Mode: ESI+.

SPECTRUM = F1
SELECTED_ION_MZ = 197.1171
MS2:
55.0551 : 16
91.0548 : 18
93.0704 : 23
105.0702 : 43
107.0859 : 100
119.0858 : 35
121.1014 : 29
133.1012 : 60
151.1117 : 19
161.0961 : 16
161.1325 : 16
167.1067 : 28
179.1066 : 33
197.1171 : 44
[M+H]+ of C11H16O3, probably Loliolide, CC1(C)CC(O)CC2(C)OC(=O)C=C12. Energy setting: 27.5.
Annotated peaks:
  55.0551 = C4H7+
  91.0548 = C7H7+
  93.0704 = C7H9+
  105.0702 = C8H9+ (loss of C3H8O3)
  107.0859 = C8H11+ (loss of C3H6O3)
  119.0858 = C9H11+ (loss of C2H6O3)
  121.1014 = C9H13+ (loss of C2H4O3)
  133.1012 = C10H13+ (loss of CH2O2 + H2O)
  151.1117 = C10H15O+ (loss of CH2O2)
  161.0961 = C11H13O+ (loss of 2 H2O)
  167.1067 = C10H15O2+ (loss of CH2O)
  179.1066 = C11H15O2+ (loss of H2O)
  197.1171 = C11H17O3+ precursor
Ranked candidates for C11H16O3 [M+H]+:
  0.72 Loliolide, CC1(C)CC(O)CC2(C)OC(=O)C=C12
  0.05 CC1C2CC(C1CO)C1C(=O)OCC21
  0.23 other

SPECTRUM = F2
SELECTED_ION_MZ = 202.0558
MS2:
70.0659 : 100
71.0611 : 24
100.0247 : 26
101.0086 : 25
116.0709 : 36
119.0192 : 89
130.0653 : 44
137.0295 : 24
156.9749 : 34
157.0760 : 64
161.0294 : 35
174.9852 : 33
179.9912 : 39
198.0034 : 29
Low-mass fragments fit 157.0760 C10H9N2+, 130.0653 C9H8N+. Often a marker: 130.0653 (indole methylene); isomers are possible. Energy setting: 27.5.

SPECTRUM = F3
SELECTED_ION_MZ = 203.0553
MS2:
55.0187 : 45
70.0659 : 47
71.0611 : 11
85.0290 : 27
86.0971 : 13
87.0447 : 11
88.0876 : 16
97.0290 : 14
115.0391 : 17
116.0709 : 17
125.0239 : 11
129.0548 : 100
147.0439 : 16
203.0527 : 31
Precursor loses C2H2O3 to 129.0548. Low-mass fragments fit 129.0548 C6H9O3+, 125.0239 C6H5O3+, 115.0391 C5H7O3+, 97.0290 C5H5O2+, 87.0447 C4H7O2+, 85.0290 C4H5O2+. Energy setting: 27.5.

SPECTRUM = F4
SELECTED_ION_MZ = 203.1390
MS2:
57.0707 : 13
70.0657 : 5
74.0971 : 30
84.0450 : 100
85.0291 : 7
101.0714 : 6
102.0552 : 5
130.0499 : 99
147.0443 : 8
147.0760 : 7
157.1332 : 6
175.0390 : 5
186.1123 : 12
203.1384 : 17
Ion formula probably C9H19N2O3+. The call may need more than this one scan. Energy setting: 27.5.
Annotated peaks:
  57.0707 = C4H9+
  70.0657 = C4H8N+
  74.0971 = C4H12N+
  84.0450 = C4H6NO+
  85.0291 = C4H5O2+
  101.0714 = C4H9N2O+
  102.0552 = C4H8NO2+
  130.0499 = C5H8NO3+ (loss of C4H11N)
  147.0760 = C5H11N2O3+ (loss of C4H8)
  157.1332 = C8H17N2O+ (loss of CH2O2)
  186.1123 = C9H16NO3+ (loss of NH3)
  203.1384 = C9H19N2O3+ precursor

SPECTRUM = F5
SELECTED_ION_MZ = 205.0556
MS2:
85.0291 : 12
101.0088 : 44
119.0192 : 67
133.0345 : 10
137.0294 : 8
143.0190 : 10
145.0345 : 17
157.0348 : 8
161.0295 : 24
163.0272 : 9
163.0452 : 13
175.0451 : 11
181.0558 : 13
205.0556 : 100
Precursor loses CH2O to 175.0451, C2H2O to 163.0452, C2H4O2 to 145.0345. Energy setting: 27.5.

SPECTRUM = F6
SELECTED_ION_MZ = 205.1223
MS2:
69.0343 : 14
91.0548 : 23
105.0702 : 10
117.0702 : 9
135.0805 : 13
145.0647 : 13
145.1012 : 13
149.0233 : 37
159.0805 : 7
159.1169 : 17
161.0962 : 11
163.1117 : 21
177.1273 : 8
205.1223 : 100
Ion formula C13H17O2+; adduct and structure open. Energy setting: 27.5.
Annotated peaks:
  69.0343 = C4H5O+
  91.0548 = C7H7+
  105.0702 = C8H9+
  117.0702 = C9H9+ (loss of C4H8O2)
  135.0805 = C9H11O+ (loss of C4H6O)
  145.0647 = C10H9O+ (loss of C3H8O)
  145.1012 = C11H13+ (loss of C2H4O2)
  159.0805 = C11H11O+ (loss of C2H6O)
  159.1169 = C12H15+ (loss of CH2O2)
  161.0962 = C11H13O+ (loss of C2H4O)
  163.1117 = C11H15O+ (loss of C2H2O)
  177.1273 = C12H17O+ (loss of CO)
  205.1223 = C13H17O2+ precursor

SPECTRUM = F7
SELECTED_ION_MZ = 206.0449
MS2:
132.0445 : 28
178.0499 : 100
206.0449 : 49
[M+H]+ of C10H7NO4; best candidate, uncertain: xanthurenic acid, O=C(O)c1cc(O)c2cccc(O)c2n1. Likely class: Quinolines and derivatives. Energy setting: 27.5.
Annotated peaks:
  132.0445 = C8H6NO+ (loss of C2H2O3)
  178.0499 = C9H8NO3+ (loss of CO)
  206.0449 = C10H8NO4+ precursor
Ranked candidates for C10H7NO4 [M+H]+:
  0.64 xanthurenic acid, O=C(O)c1cc(O)c2cccc(O)c2n1
  0.04 6-hydroxykynurenic acid, O=C(O)c1cc(=O)c2cc(O)ccc2[nH]1
  0.32 other

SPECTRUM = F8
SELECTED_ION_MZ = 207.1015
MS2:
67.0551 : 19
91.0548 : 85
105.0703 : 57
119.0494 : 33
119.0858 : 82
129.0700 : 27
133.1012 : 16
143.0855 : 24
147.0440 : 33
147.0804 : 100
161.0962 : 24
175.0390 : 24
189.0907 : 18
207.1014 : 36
Ion formula probably C12H15O3+. The call may need more than this one scan. Energy setting: 27.5.
Annotated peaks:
  67.0551 = C5H7+
  91.0548 = C7H7+
  105.0703 = C8H9+
  119.0494 = C8H7O+ (loss of C4H8O2)
  119.0858 = C9H11+ (loss of C3H4O3)
  129.0700 = C10H9+ (loss of C2H6O3)
  133.1012 = C10H13+ (loss of C2H2O3)
  143.0855 = C11H11+ (loss of CH2O2 + H2O)
  147.0440 = C9H7O2+ (loss of C3H8O)
  147.0804 = C10H11O+ (loss of C2H4O2)
  161.0962 = C11H13O+ (loss of CH2O2)
  189.0907 = C12H13O2+ (loss of H2O)
  207.1014 = C12H15O3+ precursor

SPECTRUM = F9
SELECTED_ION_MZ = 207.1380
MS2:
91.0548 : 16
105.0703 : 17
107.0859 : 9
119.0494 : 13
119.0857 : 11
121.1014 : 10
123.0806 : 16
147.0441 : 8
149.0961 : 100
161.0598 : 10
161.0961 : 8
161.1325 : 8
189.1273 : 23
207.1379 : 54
C13H19O2+; most likely C13H18O2 as [M+H]+. No structure assigned. Energy setting: 27.5.
Annotated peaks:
  91.0548 = C7H7+
  105.0703 = C8H9+
  107.0859 = C8H11+
  119.0494 = C8H7O+ (loss of C5H12O)
  119.0857 = C9H11+ (loss of C4H8O2)
  121.1014 = C9H13+ (loss of C4H6O2)
  123.0806 = C8H11O+ (loss of C5H8O)
  149.0961 = C10H13O+ (loss of C3H6O)
  161.0961 = C11H13O+ (loss of C2H6O)
  161.1325 = C12H17+ (loss of CH2O2)
  189.1273 = C13H17O+ (loss of H2O)
  207.1379 = C13H19O2+ precursor
Ranked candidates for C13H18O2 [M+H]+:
  0.07 4-Oxo-b-ionone, CC(=O)C=CC1=C(C)C(=O)CCC1(C)C
  0.06 CC1=CCC2(O1)C(C)=CC(=O)CC2(C)C
  0.05 3,5,5-trimethyl-4-[(E)-3-oxobut-1-enyl]cyclohex-3-en-1-one, CC(=O)C=CC1=C(C)CC(=O)CC1(C)C
  0.82 other

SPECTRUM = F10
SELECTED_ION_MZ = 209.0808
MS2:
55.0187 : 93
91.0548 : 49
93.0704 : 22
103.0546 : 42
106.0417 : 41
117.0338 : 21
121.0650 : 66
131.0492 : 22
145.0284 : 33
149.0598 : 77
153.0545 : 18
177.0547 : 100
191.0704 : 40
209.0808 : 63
[M+H]+ of C11H12O4, probably Sinapaldehyde, COc1cc(C=CC=O)cc(OC)c1O. Likely class: Phenols. Energy setting: 27.5.
Annotated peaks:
  55.0187 = C3H3O+
  91.0548 = C7H7+ benzyl/tropylium
  93.0704 = C7H9+
  103.0546 = C8H7+
  106.0417 = C7H6O+•
  117.0338 = C8H5O+ (loss of C3H8O3)
  121.0650 = C8H9O+ (loss of C3H4O3)
  131.0492 = C9H7O+ (loss of C2H6O3)
  145.0284 = C9H5O2+ (loss of C2H8O2)
  149.0598 = C9H9O2+ (loss of C2H4O2)
  153.0545 = C8H9O3+ (piece *c1cc(OC)c(O)c(OC)c1)
  177.0547 = C10H9O3+ feruloyl acylium
  191.0704 = C11H11O3+ (loss of H2O)
  209.0808 = C11H13O4+ precursor
Ranked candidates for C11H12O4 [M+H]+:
  0.83 Sinapaldehyde, COc1cc(C=CC=O)cc(OC)c1O
  0.17 other

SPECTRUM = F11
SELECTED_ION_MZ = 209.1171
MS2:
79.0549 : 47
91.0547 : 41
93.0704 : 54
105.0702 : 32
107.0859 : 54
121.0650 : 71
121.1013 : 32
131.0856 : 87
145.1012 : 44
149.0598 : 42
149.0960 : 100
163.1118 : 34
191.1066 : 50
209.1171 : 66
Tentatively 12-hydroxyjasmonic acid, O=C(O)CC1CCC(=O)C1CC=CCCO or a related isomer (C12H18O4, [M+H-H2O]+). Energy setting: 27.5.
Annotated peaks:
  79.0549 = C6H7+
  91.0547 = C7H7+
  93.0704 = C7H9+
  105.0702 = C8H9+
  107.0859 = C8H11+
  121.0650 = C8H9O+ (loss of C4H8O2)
  121.1013 = C9H13+ (loss of C3H4O3)
  131.0856 = C10H11+ (loss of C2H6O3)
  145.1012 = C11H13+ (loss of CH2O2 + H2O)
  149.0598 = C9H9O2+ (loss of C3H8O)
  149.0960 = C10H13O+ (loss of C2H4O2)
  163.1118 = C11H15O+ (loss of CH2O2)
  191.1066 = C12H15O2+ (loss of H2O)
  209.1171 = C12H17O3+ precursor
Ranked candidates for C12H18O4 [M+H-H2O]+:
  0.22 12-hydroxyjasmonic acid, O=C(O)CC1CCC(=O)C1CC=CCCO
  0.06 4'-hydroxyjasmonic acid, CC(O)C=CCC1C(=O)CCC1CC(=O)O
  0.72 other

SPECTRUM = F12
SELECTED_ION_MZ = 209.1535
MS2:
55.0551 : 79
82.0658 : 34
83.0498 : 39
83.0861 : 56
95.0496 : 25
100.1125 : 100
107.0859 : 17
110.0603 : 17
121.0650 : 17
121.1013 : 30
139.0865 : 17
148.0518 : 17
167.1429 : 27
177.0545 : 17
Ion formula probably C13H21O2+. The call may need more than this one scan. Energy setting: 27.5.
Annotated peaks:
  55.0551 = C4H7+
  83.0498 = C5H7O+
  83.0861 = C6H11+
  95.0496 = C6H7O+
  107.0859 = C8H11+
  121.0650 = C8H9O+ (loss of C5H12O)
  121.1013 = C9H13+ (loss of C4H8O2)
  167.1429 = C11H19O+ (loss of C2H2O)

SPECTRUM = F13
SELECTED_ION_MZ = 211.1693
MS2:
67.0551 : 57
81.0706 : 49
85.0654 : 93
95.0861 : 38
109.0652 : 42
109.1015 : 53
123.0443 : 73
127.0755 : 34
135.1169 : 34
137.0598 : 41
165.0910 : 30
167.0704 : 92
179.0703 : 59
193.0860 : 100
C13H23O2+; most likely C13H22O2 as [M+H]+. No structure assigned. Energy setting: 27.5.
Annotated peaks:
  67.0551 = C5H7+
  81.0706 = C6H9+
  85.0654 = C5H9O+
  95.0861 = C7H11+
  109.0652 = C7H9O+
  109.1015 = C8H13+
  127.0755 = C7H11O2+ (loss of C6H12)
  135.1169 = C10H15+ (loss of C3H8O2)

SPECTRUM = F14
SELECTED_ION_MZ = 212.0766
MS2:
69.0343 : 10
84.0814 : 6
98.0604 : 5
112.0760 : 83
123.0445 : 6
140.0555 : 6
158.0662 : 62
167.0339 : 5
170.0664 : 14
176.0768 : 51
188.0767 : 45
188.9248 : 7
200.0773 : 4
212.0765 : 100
Precursor loses C2H2O to 170.0664. Energy setting: 27.5.

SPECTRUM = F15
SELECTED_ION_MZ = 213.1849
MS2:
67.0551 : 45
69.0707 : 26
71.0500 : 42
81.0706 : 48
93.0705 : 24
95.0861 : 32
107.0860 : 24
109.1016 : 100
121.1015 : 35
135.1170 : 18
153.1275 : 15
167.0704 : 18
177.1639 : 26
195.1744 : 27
C13H25O2+; most likely C13H24O2 as [M+H]+. No structure assigned. Energy setting: 27.5.
Annotated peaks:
  67.0551 = C5H7+
  69.0707 = C5H9+
  71.0500 = C4H7O+
  81.0706 = C6H9+
  93.0705 = C7H9+
  95.0861 = C7H11+
  107.0860 = C8H11+
  109.1016 = C8H13+
  135.1170 = C10H15+ (loss of C3H10O2)
  153.1275 = C10H17O+ (loss of C3H8O)
  177.1639 = C13H21+ (loss of 2 H2O)
  195.1744 = C13H23O+ (loss of H2O)

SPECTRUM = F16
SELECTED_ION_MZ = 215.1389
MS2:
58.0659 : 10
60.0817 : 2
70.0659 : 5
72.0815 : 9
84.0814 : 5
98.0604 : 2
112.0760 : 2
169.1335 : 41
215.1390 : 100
C10H19N2O3+; most likely C10H18N2O3 as [M+H]+. No structure assigned. Likely class: Carboxylic acids and derivatives. Energy setting: 27.5.
Annotated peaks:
  58.0659 = C3H8N+
  60.0817 = C3H10N+
  70.0659 = C4H8N+
  72.0815 = C4H10N+
  84.0814 = C5H10N+
  98.0604 = C5H8NO+
  112.0760 = C6H10NO+
  169.1335 = C9H17N2O+ (loss of CH2O2)
  215.1390 = C10H19N2O3+ precursor

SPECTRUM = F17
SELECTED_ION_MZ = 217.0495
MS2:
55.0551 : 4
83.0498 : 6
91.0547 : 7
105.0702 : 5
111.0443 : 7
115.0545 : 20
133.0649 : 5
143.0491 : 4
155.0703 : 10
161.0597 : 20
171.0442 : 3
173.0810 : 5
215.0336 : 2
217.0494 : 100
C12H9O4+; most likely C12H8O4 as [M+H]+. No structure assigned. Energy setting: 27.5.
Annotated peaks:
  115.0545 = C9H7+
  133.0649 = C9H9O+ (loss of C3O3)
  143.0491 = C10H7O+ (loss of C2H2O3)
  161.0597 = C10H9O2+ (loss of C2O2)
  171.0442 = C11H7O2+ (loss of CH2O2)
  217.0494 = C12H9O4+ precursor

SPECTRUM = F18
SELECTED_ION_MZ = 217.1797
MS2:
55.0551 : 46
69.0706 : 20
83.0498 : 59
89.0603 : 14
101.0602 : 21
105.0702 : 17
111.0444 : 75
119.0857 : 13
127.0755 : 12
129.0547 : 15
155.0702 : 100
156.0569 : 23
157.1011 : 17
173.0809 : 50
C12H25O3+; most likely C12H24O3 as [M+H]+. No structure assigned. Energy setting: 27.5.

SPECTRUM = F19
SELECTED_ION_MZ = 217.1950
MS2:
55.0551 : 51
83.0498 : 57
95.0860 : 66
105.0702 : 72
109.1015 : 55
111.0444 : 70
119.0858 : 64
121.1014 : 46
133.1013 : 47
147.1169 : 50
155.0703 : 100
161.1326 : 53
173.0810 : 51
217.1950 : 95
Ion formula probably C16H25+. Energy setting: 27.5.
Annotated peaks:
  55.0551 = C4H7+
  95.0860 = C7H11+
  105.0702 = C8H9+
  109.1015 = C8H13+
  119.0858 = C9H11+ (loss of C7H14)
  121.1014 = C9H13+ (loss of C7H12)
  133.1013 = C10H13+ (loss of C6H12)
  147.1169 = C11H15+ (loss of C5H10)
  161.1326 = C12H17+ (loss of C4H8)
  217.1950 = C16H25+ precursor

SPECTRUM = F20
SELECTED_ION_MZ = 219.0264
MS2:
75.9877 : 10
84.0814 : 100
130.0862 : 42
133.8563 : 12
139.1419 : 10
Not annotated. Energy setting: 27.5.

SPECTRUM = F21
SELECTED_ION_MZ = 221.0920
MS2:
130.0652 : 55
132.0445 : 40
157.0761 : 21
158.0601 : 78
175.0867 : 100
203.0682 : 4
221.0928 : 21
[M+H]+ of C11H12N2O3; best candidate, uncertain: Oxindolylalanine, NC(CC1C(=O)Nc2ccccc21)C(=O)O. Likely class: Indoles and derivatives. Energy setting: 27.5.
Annotated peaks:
  130.0652 = C9H8N+ (loss of C2H5NO3)
  132.0445 = C8H6NO+ (loss of C3H7NO2)
  157.0761 = C10H9N2+ (loss of CH2O2 + H2O)
  158.0601 = C10H8NO+ (loss of CH5NO2)
  175.0867 = C10H11N2O+ (loss of CH2O2)
  221.0928 = C11H13N2O3+ precursor
Ranked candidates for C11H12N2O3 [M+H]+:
  0.63 Oxindolylalanine, NC(CC1C(=O)Nc2ccccc21)C(=O)O
  0.04 O=C(O)C1CC2c3ccccc3NOC2N1
  0.04 2-(3-amino-2-oxo-3,4-dihydro-1H-quinolin-4-yl)acetic acid, NC1C(=O)Nc2ccccc2C1CC(=O)O
  0.03 O=C(O)C1CC2(O)c3ccccc3NC2N1
  0.26 other

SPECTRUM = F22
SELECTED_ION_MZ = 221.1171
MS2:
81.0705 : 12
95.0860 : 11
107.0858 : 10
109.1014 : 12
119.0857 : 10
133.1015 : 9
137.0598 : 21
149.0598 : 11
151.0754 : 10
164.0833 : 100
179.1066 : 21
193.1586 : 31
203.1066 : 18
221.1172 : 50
C13H17O3+; most likely C13H16O3 as [M+H]+. No structure assigned. Energy setting: 27.5.
Annotated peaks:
  81.0705 = C6H9+
  95.0860 = C7H11+
  107.0858 = C8H11+
  109.1014 = C8H13+
  119.0857 = C9H11+
  133.1015 = C10H13+ (loss of C3H4O3)
  137.0598 = C8H9O2+ (loss of C5H8O)
  149.0598 = C9H9O2+ (loss of C4H8O)
  151.0754 = C9H11O2+ (loss of C4H6O)
  164.0833 = C10H12O2+•
  179.1066 = C11H15O2+ (loss of C2H2O)
  203.1066 = C13H15O2+ (loss of H2O)
  221.1172 = C13H17O3+ precursor
Ranked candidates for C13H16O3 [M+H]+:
  0.17 1-(2-methoxy-4-prop-1-enylphenoxy)propan-2-one, CC=Cc1ccc(OCC(C)=O)c(OC)c1
  0.83 other

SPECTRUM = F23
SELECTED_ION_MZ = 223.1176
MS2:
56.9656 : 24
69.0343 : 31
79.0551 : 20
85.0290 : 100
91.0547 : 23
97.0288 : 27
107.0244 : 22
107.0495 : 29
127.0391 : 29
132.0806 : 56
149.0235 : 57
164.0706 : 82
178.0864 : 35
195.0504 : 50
Unknown. Energy setting: 27.5.

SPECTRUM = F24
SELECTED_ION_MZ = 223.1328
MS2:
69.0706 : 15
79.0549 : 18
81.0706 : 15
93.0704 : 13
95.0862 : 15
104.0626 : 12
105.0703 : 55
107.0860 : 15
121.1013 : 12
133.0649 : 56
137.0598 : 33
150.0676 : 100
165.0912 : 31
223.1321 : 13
C13H19O3+; most likely C13H18O3 as [M+H]+. No structure assigned. Energy setting: 27.5.
Annotated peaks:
  69.0706 = C5H9+
  79.0549 = C6H7+
  81.0706 = C6H9+
  93.0704 = C7H9+
  95.0862 = C7H11+
  104.0626 = C8H8+•
  105.0703 = C8H9+
  107.0860 = C8H11+
  121.1013 = C9H13+
  133.0649 = C9H9O+ (loss of C4H10O2)
  137.0598 = C8H9O2+ (loss of C5H10O)
  150.0676 = C9H10O2+•
  165.0912 = C10H13O2+ (loss of C3H6O)
  223.1321 = C13H19O3+ precursor
Ranked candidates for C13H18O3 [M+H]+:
  0.18 CC=Cc1ccc(OC(C)CO)c(OC)c1 (in silico)
  0.82 other

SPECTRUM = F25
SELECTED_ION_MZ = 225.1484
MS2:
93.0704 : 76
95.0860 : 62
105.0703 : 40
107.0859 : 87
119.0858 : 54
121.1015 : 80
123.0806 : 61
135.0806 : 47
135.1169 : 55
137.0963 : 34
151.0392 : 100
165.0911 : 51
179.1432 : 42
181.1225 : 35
C13H21O3+; most likely C13H20O3 as [M+H]+. No structure assigned. Energy setting: 27.5.
Annotated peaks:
  93.0704 = C7H9+
  95.0860 = C7H11+
  105.0703 = C8H9+
  107.0859 = C8H11+
  119.0858 = C9H11+
  121.1015 = C9H13+
  123.0806 = C8H11O+
  135.0806 = C9H11O+ (loss of C4H10O2)
  135.1169 = C10H15+ (loss of C3H6O3)
  137.0963 = C9H13O+ (loss of C4H8O2)
  165.0911 = C10H13O2+ (loss of C3H8O)
  179.1432 = C12H19O+ (loss of CH2O2)
  181.1225 = C11H17O2+ (loss of C2H4O)

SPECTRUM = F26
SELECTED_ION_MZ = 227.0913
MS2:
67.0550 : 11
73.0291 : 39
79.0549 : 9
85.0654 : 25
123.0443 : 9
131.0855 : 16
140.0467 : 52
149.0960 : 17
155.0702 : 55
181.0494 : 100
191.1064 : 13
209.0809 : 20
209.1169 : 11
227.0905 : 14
[M+H]+ of C11H14O5; best candidate, uncertain: COc1cc(C(=O)CCO)cc(OC)c1O. Likely class: Organooxygen compounds. Energy setting: 27.5.
Annotated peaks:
  67.0550 = C5H7+
  73.0291 = C3H5O2+
  79.0549 = C6H7+
  85.0654 = C5H9O+
  123.0443 = C7H7O2+
  131.0855 = C10H11+ (loss of CH4O5)
  140.0467 = C7H8O3+•
  149.0960 = C10H13O+ (loss of CH2O4)
  155.0702 = C8H11O3+ (loss of C3H4O2)
  181.0494 = C9H9O4+ (loss of C2H6O)
  209.0809 = C11H13O4+ (loss of H2O)
  227.0905 = C11H15O5+ precursor
Ranked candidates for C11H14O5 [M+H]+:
  0.64 COc1cc(C(=O)CCO)cc(OC)c1O
  0.36 other

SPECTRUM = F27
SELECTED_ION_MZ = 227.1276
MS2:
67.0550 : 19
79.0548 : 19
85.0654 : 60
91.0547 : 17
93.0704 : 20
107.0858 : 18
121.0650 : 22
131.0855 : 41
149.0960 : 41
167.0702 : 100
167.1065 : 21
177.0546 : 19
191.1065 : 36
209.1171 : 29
[M+H]+ of C12H18O4, probably 12-hydroxyjasmonic acid, O=C(O)CC1CCC(=O)C1CC=CCCO. Energy setting: 27.5.
Annotated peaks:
  67.0550 = C5H7+
  79.0548 = C6H7+
  85.0654 = C5H9O+ (piece *CC=CCCO)
  91.0547 = C7H7+
  93.0704 = C7H9+
  107.0858 = C8H11+
  121.0650 = C8H9O+
  131.0855 = C10H11+ (loss of C2H8O4)
  149.0960 = C10H13O+ (loss of C2H6O3)
  167.0702 = C9H11O3+ (loss of C3H8O)
  167.1065 = C10H15O2+ (piece *C1CCC(=O)C1CC=CCCO)
  191.1065 = C12H15O2+ (loss of 2 H2O)
  209.1171 = C12H17O3+ (loss of H2O)
Ranked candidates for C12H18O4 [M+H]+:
  0.85 12-hydroxyjasmonic acid, O=C(O)CC1CCC(=O)C1CC=CCCO
  0.03 5-[2-(5-acetyloxolan-2-yl)ethyl]oxolan-2-one, CC(=O)C1CCC(CCC2CCC(=O)O2)O1
  0.12 other

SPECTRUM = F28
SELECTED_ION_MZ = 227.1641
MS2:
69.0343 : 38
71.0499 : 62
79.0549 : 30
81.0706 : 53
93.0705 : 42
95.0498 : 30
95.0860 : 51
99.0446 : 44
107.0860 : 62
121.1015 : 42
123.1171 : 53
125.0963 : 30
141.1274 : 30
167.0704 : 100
C13H23O3+; most likely C13H22O3 as [M+H]+. No structure assigned. Energy setting: 27.5.
Annotated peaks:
  69.0343 = C4H5O+
  71.0499 = C4H7O+
  79.0549 = C6H7+
  81.0706 = C6H9+
  93.0705 = C7H9+
  95.0498 = C6H7O+
  95.0860 = C7H11+
  99.0446 = C5H7O2+
  107.0860 = C8H11+
  121.1015 = C9H13+
  123.1171 = C9H15+
  125.0963 = C8H13O+
  141.1274 = C9H17O+ (loss of C4H6O2)

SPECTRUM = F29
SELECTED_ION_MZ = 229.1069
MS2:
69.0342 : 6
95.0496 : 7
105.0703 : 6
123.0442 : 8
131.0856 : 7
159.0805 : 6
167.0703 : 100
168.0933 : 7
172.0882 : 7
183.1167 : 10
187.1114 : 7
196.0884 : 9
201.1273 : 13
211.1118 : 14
Ion formula probably C11H17O5+. The call may need more than this one scan. Energy setting: 27.5.
Annotated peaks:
  69.0342 = C4H5O+
  95.0496 = C6H7O+
  105.0703 = C8H9+
  123.0442 = C7H7O2+
  131.0856 = C10H11+ (loss of CH6O5)
  167.0703 = C9H11O3+ (loss of C2H6O2)
Ranked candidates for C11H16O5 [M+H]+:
  0.35 3-(4-hydroxy-3,5-dimethoxyphenyl)propane-1,2-diol, COc1cc(CC(O)CO)cc(OC)c1O
  0.65 other

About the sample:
Species named by the depositors: Callistemon rigidus
MS platform: Q Exactive
Dataset: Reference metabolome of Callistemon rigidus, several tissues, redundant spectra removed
